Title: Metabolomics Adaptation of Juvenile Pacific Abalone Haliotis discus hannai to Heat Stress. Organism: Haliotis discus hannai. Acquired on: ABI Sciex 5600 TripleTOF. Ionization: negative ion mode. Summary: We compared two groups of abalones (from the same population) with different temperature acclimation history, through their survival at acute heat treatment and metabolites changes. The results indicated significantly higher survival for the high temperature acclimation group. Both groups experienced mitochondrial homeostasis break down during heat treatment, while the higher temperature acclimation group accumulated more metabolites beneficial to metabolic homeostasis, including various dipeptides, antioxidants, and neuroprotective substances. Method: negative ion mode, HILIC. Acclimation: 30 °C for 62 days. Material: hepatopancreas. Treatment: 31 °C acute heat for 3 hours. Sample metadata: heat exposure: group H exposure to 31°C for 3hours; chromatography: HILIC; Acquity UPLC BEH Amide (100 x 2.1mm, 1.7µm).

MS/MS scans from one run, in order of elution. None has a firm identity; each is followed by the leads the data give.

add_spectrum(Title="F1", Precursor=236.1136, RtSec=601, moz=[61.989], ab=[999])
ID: Tentative composition C9H18NO6-. Confidence 0.54.

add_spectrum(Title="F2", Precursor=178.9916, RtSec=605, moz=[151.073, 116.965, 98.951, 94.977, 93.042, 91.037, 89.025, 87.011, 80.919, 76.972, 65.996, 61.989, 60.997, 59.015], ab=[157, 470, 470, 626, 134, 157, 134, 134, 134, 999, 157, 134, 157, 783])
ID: No formula scored well. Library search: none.

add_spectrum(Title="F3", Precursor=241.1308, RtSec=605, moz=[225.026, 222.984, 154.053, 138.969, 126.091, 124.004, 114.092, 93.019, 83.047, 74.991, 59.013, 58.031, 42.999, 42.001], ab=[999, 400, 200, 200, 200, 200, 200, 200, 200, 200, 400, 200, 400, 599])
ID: By mass alone: 58.031 C2H4NO-. No formula scored well. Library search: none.

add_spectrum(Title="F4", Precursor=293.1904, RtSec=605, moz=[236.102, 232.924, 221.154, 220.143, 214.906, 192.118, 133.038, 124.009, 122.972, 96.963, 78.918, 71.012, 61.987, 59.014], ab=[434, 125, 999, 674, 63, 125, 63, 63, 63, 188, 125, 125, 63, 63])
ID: By mass alone: 59.014 C2H3O2-. No formula scored well. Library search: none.

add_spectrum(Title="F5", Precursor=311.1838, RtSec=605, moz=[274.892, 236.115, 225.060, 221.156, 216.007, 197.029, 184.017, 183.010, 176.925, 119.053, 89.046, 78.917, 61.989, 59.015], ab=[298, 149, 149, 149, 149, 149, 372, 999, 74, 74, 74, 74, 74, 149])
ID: Tentative composition C17H27O5-. The call may need more than this one scan.

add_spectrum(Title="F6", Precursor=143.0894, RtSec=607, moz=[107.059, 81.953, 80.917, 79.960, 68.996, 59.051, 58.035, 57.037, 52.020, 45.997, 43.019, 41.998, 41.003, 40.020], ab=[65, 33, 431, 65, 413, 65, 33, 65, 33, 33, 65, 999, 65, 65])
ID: No formula scored well. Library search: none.

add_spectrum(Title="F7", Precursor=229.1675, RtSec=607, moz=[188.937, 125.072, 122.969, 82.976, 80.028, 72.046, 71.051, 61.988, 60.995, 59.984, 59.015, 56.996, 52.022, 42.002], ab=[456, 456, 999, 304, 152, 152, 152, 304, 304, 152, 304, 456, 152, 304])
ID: By mass alone: 72.046 C3H6NO-. No formula scored well. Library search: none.

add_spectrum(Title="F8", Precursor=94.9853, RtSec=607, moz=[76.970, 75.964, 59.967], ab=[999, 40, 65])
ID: Likely inorganic or metal-containing ion. Confidence 0.80.
